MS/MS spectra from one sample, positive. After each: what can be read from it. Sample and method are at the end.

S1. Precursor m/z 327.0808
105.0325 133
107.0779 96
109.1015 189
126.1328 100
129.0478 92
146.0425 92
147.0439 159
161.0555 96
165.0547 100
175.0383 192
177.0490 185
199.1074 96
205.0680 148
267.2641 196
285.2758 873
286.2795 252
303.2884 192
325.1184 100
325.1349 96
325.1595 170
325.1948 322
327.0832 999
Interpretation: Ion formula probably C16H16NaO6+. This scan alone may not settle the call. Much of the strong signal is not assigned to this ion. Retention time: 154 s.

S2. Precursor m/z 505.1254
99.0423 51
108.0490 56
136.0746 54
155.1071 68 C9H15O2+
179.0694 59 C10H11O3+
209.1499 76
209.9912 66
211.1674 93
223.0967 54 C12H15O4+
249.1113 66
265.1492 54
267.1574 85
269.1429 56
303.6759 59
308.0605 59
313.1095 66 C11H21O10+
347.0875 56
375.2404 54
379.1829 59
425.1020 54
427.1129 56
505.1294 999 precursor
Interpretation: Ion formula probably C22H26NaO12+. Another ion of the same compound would help confirm this. Retention time: 169 s.

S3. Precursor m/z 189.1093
97.1003 211 C7H13+
98.1027 63
107.0843 241 C8H11+
109.0620 68
110.9743 68
113.0574 63 C6H9O2+
125.0955 999 C8H13O+
126.0996 140
135.0807 60 C9H11O+
143.1062 129 C8H15O2+
149.9729 66
153.0613 68
153.0923 101
164.1161 60
167.0633 71
167.9746 123
169.1255 71
171.0999 714 C9H15O3+
172.1016 107
187.1154 71
187.1507 68
189.1112 736 precursor
Interpretation: Tentatively Azelaic acid, O=C(O)CCCCCCCC(=O)O (C9H16O4, [M+H]+). Retention time: 183 s.
Chance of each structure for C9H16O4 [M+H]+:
Azelaic acid, O=C(O)CCCCCCCC(=O)O: 0.66
not listed: 0.34

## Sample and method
Organism: Homo sapiens
Instrument: maXis
Study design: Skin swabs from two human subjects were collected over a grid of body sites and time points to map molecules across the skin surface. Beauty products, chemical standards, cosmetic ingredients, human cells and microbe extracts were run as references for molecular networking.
Sample: material: skin swab
Title: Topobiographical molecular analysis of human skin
